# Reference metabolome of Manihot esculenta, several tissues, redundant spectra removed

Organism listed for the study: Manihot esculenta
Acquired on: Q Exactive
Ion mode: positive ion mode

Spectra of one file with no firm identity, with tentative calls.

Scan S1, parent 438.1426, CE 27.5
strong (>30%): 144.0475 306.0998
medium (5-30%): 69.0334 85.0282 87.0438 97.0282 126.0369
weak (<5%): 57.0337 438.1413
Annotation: Ranked ion formulas (unconfirmed): C17H28NO10S+ 0.55. Assuming C17H28NO10S+: peaks explained: 306.0998 C12H20NO6S+, 97.0282 C5H5O2+, 87.0438 C4H7O2+, 85.0282 C4H5O2+, 69.0334 C4H5O+, 57.0337 C3H5O+. Losses from the precursor: C5H8O4 to 306.0998.

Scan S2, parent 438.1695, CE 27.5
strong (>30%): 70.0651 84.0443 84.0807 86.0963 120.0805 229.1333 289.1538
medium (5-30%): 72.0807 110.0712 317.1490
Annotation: Ranked ion formulas (unconfirmed): C20H28N3O6S+ 0.62. The first would be C20H27N3O6S as [M+H]+. Assuming C20H28N3O6S+: main product ions: 317.1490 C17H21N2O4+, 289.1538 C16H21N2O3+, 229.1333 C14H17N2O+, 120.0805 C8H10N+, 110.0712 C5H8N3+, 86.0963 C5H12N+, 84.0807 C5H10N+, 84.0443 C4H6NO+, 72.0807 C4H10N+, 70.0651 C4H8N+.

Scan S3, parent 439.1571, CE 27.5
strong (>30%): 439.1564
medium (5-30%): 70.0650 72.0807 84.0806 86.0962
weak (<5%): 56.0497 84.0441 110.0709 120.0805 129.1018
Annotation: Ranked ion formulas (unconfirmed): C17H23N6O8+ 0.15. Low-mass fragments fit 129.1018 C6H13N2O+, 120.0805 C8H10N+, 110.0709 C5H8N3+, 86.0962 C5H12N+, 84.0806 C5H10N+, 84.0441 C4H6NO+, 72.0807 C4H10N+, 70.0650 C4H8N+, 56.0497 C3H6N+. Commonly read as 120.0805 (phenylalanine immonium), 110.0709 (histidine immonium), 86.0962 (leucine or isoleucine immonium), though other structures fit.

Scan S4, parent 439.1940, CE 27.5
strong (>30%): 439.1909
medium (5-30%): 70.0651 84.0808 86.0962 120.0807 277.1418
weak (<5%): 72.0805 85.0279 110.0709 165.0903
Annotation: Losses from the precursor: C6H10O5 to 277.1418. Low-mass fragments fit 120.0807 C8H10N+, 110.0709 C5H8N3+, 86.0962 C5H12N+, 85.0279 C4H5O2+, 84.0808 C5H10N+, 72.0805 C4H10N+, 70.0651 C4H8N+. Commonly read as 120.0807 (phenylalanine immonium), 110.0709 (histidine immonium), 86.0962 (leucine or isoleucine immonium), though other structures fit.

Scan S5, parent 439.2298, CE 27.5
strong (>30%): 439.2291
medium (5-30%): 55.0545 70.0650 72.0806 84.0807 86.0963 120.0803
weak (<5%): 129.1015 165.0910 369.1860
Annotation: Low-mass fragments fit 165.0910 C10H13O2+, 120.0803 C8H10N+, 86.0963 C5H12N+, 84.0807 C5H10N+, 72.0806 C4H10N+, 70.0650 C4H8N+, 55.0545 C4H7+. Commonly read as 120.0803 (phenylalanine immonium), 86.0963 (leucine or isoleucine immonium), 84.0807 (lysine or pipecolate immonium), though other structures fit.

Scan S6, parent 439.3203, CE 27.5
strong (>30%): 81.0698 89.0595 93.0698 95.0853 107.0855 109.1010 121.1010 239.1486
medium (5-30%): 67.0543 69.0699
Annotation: Low-mass fragments fit 121.1010 C9H13+, 109.1010 C8H13+, 107.0855 C8H11+, 95.0853 C7H11+, 93.0698 C7H9+, 89.0595 C4H9O2+, 81.0698 C6H9+, 69.0699 C5H9+, 67.0543 C5H7+. Commonly read as 89.0595 (polyethylene glycol unit), though other structures fit.

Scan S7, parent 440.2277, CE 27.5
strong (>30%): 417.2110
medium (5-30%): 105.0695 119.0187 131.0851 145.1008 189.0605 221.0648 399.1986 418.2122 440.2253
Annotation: Low-mass fragments fit 145.1008 C11H13+, 131.0851 C10H11+, 105.0695 C8H9+.

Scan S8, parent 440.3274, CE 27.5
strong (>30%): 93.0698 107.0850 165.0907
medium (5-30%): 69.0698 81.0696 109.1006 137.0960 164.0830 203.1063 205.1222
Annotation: Ranked ion formulas (unconfirmed): C27H42N3O2+ 0.46; C25H47NO3P+ 0.11. Low-mass fragments fit 137.0960 C9H13O+, 109.1006 C8H13+, 107.0850 C8H11+, 93.0698 C7H9+, 81.0696 C6H9+, 69.0698 C5H9+.

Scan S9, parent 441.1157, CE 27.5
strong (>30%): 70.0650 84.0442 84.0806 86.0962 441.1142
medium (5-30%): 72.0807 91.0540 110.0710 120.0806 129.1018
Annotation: Low-mass fragments fit 129.1018 C6H13N2O+, 120.0806 C8H10N+, 110.0710 C5H8N3+, 91.0540 C7H7+, 86.0962 C5H12N+, 84.0806 C5H10N+, 84.0442 C4H6NO+, 72.0807 C4H10N+, 70.0650 C4H8N+. Commonly read as 120.0806 (phenylalanine immonium), 110.0710 (histidine immonium), 91.0540 (benzyl or tropylium), though other structures fit.

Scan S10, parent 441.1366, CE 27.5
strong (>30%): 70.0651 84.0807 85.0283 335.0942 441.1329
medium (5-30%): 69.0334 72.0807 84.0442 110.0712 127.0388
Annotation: Low-mass fragments fit 127.0388 C6H7O3+, 110.0712 C5H8N3+, 85.0283 C4H5O2+, 84.0807 C5H10N+, 84.0442 C4H6NO+, 72.0807 C4H10N+, 70.0651 C4H8N+, 69.0334 C4H5O+. Commonly read as 110.0712 (histidine immonium), 84.0807 (lysine or pipecolate immonium), 84.0442 (glutamate or glutamine fragment), though other structures fit.

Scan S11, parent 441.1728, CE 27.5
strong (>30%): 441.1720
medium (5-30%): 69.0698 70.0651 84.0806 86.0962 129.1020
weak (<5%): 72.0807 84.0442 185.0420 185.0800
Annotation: Ranked ion formulas (unconfirmed): C17H25N6O8+ 0.11. Low-mass fragments fit 129.1020 C6H13N2O+, 86.0962 C5H12N+, 84.0806 C5H10N+, 84.0442 C4H6NO+, 72.0807 C4H10N+, 70.0651 C4H8N+, 69.0698 C5H9+. Commonly read as 86.0962 (leucine or isoleucine immonium), 84.0806 (lysine or pipecolate immonium), 84.0442 (glutamate or glutamine fragment), though other structures fit.

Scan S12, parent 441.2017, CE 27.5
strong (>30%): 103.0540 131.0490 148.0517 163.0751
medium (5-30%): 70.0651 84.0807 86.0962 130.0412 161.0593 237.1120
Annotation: Ion formula probably C24H29N2O6+.
Annotated peaks: 237.1120 C13H17O4+; 163.0751 C10H11O2+; 161.0593 C10H9O2+; 148.0517 C9H8O2+•; 131.0490 C9H7O+; 103.0540 C8H7+; 86.0962 C5H12N+; 84.0807 C5H10N+; 70.0651 C4H8N+

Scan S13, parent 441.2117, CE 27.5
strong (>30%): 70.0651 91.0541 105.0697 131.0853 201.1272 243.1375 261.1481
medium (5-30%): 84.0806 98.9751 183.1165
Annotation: Losses from the precursor: C6H12O6 to 261.1481. Low-mass fragments fit 131.0853 C10H11+, 105.0697 C8H9+, 91.0541 C7H7+, 84.0806 C5H10N+, 70.0651 C4H8N+. Commonly read as 91.0541 (benzyl or tropylium), 84.0806 (lysine or pipecolate immonium), 70.0651 (proline immonium), though other structures fit.

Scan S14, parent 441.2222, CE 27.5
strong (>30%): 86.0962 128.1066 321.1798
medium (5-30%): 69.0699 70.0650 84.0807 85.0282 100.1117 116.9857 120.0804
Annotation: Low-mass fragments fit 128.1066 C7H14NO+, 120.0804 C8H10N+, 100.1117 C6H14N+, 86.0962 C5H12N+, 85.0282 C4H5O2+, 84.0807 C5H10N+, 70.0650 C4H8N+, 69.0699 C5H9+. Commonly read as 120.0804 (phenylalanine immonium), 86.0962 (leucine or isoleucine immonium), 70.0650 (proline immonium), though other structures fit.

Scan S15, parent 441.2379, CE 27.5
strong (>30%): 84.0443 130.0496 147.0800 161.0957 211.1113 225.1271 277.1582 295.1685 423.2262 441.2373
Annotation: Ion C25H33N2O5+, likely [M+H]+ of C25H32N2O5; structure open.
Annotated peaks: 441.2373 C25H33N2O5+ (precursor); 423.2262 C25H31N2O4+ loss of H2O; 295.1685 C20H23O2+; 277.1582 C20H21O+; 225.1271 C16H17O+; 211.1113 C15H15O+; 161.0957 C11H13O+; 147.0800 C10H11O+; 130.0496 C5H8NO3+; 84.0443 C4H6NO+

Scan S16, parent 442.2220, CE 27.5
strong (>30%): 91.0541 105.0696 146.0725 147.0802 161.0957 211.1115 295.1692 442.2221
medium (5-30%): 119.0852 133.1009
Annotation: Tentatively Deflazacort, CC(=O)OCC(=O)C12N=C(C)OC1CC1C3CCC4=CC(=O)C=CC4(C)C3C(O)CC12C (C25H31NO6, [M+H]+).
Annotated peaks: 442.2221 C25H32NO6+ (precursor); 295.1692 C20H23O2+; 211.1115 C15H15O+; 161.0957 C11H13O+; 147.0802 C10H11O+; 146.0725 C10H10O+•; 133.1009 C10H13+; 119.0852 C9H11+; 105.0696 C8H9+; 91.0541 C7H7+
Chance of each structure for C25H31NO6 [M+H]+: Deflazacort, CC(=O)OCC(=O)C12N=C(C)OC1CC1C3CCC4=CC(=O)C=CC4(C)C3C(O)CC12C 63%; something else 37%

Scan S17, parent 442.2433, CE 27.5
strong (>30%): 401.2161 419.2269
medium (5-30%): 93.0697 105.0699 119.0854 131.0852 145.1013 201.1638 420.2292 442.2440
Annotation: Low-mass fragments fit 145.1013 C11H13+, 131.0852 C10H11+, 119.0854 C9H11+, 105.0699 C8H9+, 93.0697 C7H9+.

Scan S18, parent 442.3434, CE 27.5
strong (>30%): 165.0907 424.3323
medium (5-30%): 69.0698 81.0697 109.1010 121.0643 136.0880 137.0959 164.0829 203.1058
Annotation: Ranked ion formulas (unconfirmed): C27H44N3O2+ 0.73. The first would be C27H43N3O2 as [M+H]+. Assuming C27H44N3O2+: main product ions: 424.3323 C27H42N3O+, 203.1058 C13H15O2+, 165.0907 C10H13O2+, 137.0959 C9H13O+, 121.0643 C8H9O+, 109.1010 C8H13+, 81.0697 C6H9+, 69.0698 C5H9+. Losses from the precursor: H2O to 424.3323.

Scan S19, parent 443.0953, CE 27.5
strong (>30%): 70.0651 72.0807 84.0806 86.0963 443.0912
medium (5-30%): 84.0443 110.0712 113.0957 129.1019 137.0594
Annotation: Low-mass fragments fit 129.1019 C6H13N2O+, 113.0957 C7H13O+, 110.0712 C5H8N3+, 86.0963 C5H12N+, 84.0806 C5H10N+, 84.0443 C4H6NO+, 72.0807 C4H10N+, 70.0651 C4H8N+. Commonly read as 110.0712 (histidine immonium), 86.0963 (leucine or isoleucine immonium), 84.0806 (lysine or pipecolate immonium), though other structures fit.

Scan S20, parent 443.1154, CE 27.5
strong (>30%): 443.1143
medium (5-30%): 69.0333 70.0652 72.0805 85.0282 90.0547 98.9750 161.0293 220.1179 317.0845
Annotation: Low-mass fragments fit 90.0547 C3H8NO2+, 85.0282 C4H5O2+, 72.0805 C4H10N+, 70.0652 C4H8N+, 69.0333 C4H5O+. Commonly read as 70.0652 (proline immonium), though other structures fit.

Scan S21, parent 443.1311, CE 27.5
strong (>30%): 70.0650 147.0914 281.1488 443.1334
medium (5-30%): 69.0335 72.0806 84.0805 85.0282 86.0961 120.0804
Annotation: Low-mass fragments fit 147.0914 C9H11N2+, 120.0804 C8H10N+, 86.0961 C5H12N+, 85.0282 C4H5O2+, 84.0805 C5H10N+, 72.0806 C4H10N+, 70.0650 C4H8N+, 69.0335 C4H5O+. Commonly read as 70.0650 (proline immonium), though other structures fit.

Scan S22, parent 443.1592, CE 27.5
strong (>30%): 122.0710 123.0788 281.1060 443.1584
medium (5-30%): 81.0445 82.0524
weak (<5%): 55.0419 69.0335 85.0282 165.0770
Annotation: Ion formula probably C18H27N4O7S+.
Annotated peaks: 443.1584 C18H27N4O7S+ (precursor); 281.1060 C12H17N4O2S+; 165.0770 C7H9N4O+; 123.0788 C6H9N3+•; 122.0710 C6H8N3+; 81.0445 C4H5N2+
Chance of each structure for C18H26N4O7S [M+H]+: Cc1ncc(Cn2c(C)c(CCOC3OC(CO)C(O)C(O)C3O)sc2=O)c(N)n1 (in silico) 17%; something else 83%

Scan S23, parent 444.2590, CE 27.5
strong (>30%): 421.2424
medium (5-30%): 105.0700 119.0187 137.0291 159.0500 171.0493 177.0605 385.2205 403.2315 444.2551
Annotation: Low-mass fragments fit 105.0700 C8H9+.

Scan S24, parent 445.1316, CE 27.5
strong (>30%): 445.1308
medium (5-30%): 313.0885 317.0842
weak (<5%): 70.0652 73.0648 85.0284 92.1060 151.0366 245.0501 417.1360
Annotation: Losses from the precursor: CO to 417.1360, C5H8O4 to 313.0885. Low-mass fragments fit 85.0284 C4H5O2+, 73.0648 C4H9O+, 70.0652 C4H8N+. Commonly read as 70.0652 (proline immonium), though other structures fit.

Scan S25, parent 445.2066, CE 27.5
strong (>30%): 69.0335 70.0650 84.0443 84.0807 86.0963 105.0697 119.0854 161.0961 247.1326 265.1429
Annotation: Losses from the precursor: C6H12O6 to 265.1429. Low-mass fragments fit 119.0854 C9H11+, 105.0697 C8H9+, 86.0963 C5H12N+, 84.0807 C5H10N+, 84.0443 C4H6NO+, 70.0650 C4H8N+, 69.0335 C4H5O+. Commonly read as 86.0963 (leucine or isoleucine immonium), 84.0807 (lysine or pipecolate immonium), 84.0443 (glutamate or glutamine fragment), though other structures fit.

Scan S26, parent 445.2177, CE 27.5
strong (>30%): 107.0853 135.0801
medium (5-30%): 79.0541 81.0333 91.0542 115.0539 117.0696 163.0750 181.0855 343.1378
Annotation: Low-mass fragments fit 135.0801 C9H11O+, 117.0696 C9H9+, 115.0539 C9H7+, 107.0853 C8H11+, 91.0542 C7H7+, 81.0333 C5H5O+, 79.0541 C6H7+.

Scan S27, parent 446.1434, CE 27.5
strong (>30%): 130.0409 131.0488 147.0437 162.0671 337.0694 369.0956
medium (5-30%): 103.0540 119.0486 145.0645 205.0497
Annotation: Tentatively Durantin A, COc1cc(C2Oc3c(OC)cc4ccc(=O)oc4c3OC2COC(C)=O)ccc1O or a related isomer (C22H20O9, [M+NH4]+). Likely class: Coumarinolignans.
Annotated peaks: 369.0956 C20H17O7+ loss of C2H7NO2; 337.0694 C19H13O6+; 205.0497 C11H9O4+; 162.0671 C10H10O2+•; 147.0437 C9H7O2+; 145.0645 C10H9O+; 131.0488 C9H7O+; 130.0409 C9H6O+•; 119.0486 C8H7O+; 103.0540 C8H7+
Chance of each structure for C22H20O9 [M+NH4]+: Durantin A, COc1cc(C2Oc3c(OC)cc4ccc(=O)oc4c3OC2COC(C)=O)ccc1O 26%; COc1cc(C2Oc3c(cc(OC)c4ccc(=O)oc34)OC2COC(C)=O)ccc1O 6%; Hyosgerin, COc1cc(C2Oc3c(c(OC)cc4ccc(=O)oc34)OC2COC(C)=O)ccc1O 5%; something else 63%

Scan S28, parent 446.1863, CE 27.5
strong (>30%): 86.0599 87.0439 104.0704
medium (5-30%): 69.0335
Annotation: Ranked ion formulas (unconfirmed): C16H32NO13+ 0.84; C29H24N3O2+ 0.12. Assuming C16H32NO13+: fragments: 87.0439 C4H7O2+, 69.0335 C4H5O+.

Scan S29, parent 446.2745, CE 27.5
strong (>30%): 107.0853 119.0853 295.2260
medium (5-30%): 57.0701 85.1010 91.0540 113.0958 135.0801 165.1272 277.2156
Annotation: Ion formula probably C22H40NO8+.
Annotated peaks: 295.2260 C18H31O3+; 277.2156 C18H29O2+; 165.1272 C11H17O+; 135.0801 C9H11O+; 119.0853 C9H11+; 113.0958 C7H13O+; 107.0853 C8H11+; 91.0540 C7H7+; 85.1010 C6H13+; 57.0701 C4H9+

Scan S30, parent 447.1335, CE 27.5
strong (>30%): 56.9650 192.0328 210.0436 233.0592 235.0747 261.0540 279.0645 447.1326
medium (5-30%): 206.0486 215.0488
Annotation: Ranked ion formulas (unconfirmed): C25H20FN2O5+ 0.08.

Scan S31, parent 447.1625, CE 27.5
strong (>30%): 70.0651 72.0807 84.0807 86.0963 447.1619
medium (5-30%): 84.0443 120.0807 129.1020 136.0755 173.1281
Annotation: Ranked ion formulas (unconfirmed): C19H23N6O7+ 0.23. Low-mass fragments fit 173.1281 C8H17N2O2+, 136.0755 C8H10NO+, 129.1020 C6H13N2O+, 120.0807 C8H10N+, 86.0963 C5H12N+, 84.0807 C5H10N+, 84.0443 C4H6NO+, 72.0807 C4H10N+, 70.0651 C4H8N+. Commonly read as 86.0963 (leucine or isoleucine immonium), 84.0807 (lysine or pipecolate immonium), 70.0651 (proline immonium), though other structures fit.

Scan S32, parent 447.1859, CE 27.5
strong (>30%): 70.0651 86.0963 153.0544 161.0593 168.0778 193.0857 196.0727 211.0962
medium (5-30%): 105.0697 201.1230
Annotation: Low-mass fragments fit 153.0544 C8H9O3+, 105.0697 C8H9+, 86.0963 C5H12N+, 70.0651 C4H8N+. Commonly read as 86.0963 (leucine or isoleucine immonium), 70.0651 (proline immonium), though other structures fit.

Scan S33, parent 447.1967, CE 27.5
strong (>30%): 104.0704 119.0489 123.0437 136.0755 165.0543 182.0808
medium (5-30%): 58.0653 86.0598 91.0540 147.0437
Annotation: Ranked ion formulas (unconfirmed): C19H31N2O10+ 0.84. Assuming C19H31N2O10+: assigned ions: 182.0808 C9H12NO3+, 165.0543 C9H9O3+, 147.0437 C9H7O2+, 136.0755 C8H10NO+, 123.0437 C7H7O2+, 119.0489 C8H7O+, 104.0704 C4H10NO2+, 91.0540 C7H7+, 86.0598 C4H8NO+, 58.0653 C3H8N+.

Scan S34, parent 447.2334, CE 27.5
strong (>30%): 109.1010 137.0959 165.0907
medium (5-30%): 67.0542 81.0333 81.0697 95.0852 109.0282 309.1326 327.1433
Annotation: Low-mass fragments fit 137.0959 C9H13O+, 109.1010 C8H13+, 109.0282 C6H5O2+, 95.0852 C7H11+, 81.0697 C6H9+, 81.0333 C5H5O+, 67.0542 C5H7+.
